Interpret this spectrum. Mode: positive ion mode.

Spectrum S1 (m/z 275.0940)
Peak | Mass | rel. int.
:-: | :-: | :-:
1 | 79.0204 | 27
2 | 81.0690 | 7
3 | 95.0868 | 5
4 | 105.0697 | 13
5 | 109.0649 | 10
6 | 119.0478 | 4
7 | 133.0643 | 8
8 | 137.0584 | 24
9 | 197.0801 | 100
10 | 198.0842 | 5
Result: Tentative composition C15H15O5+. A better scan would help confirm this. Observed at 2.0 min.

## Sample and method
Mass spectrometer: Maxis II HD Bruker q-TOF
Run type: standard
Material: 4-(2-methyl-6-oxopyran-3-yl)butanoic acid
Project: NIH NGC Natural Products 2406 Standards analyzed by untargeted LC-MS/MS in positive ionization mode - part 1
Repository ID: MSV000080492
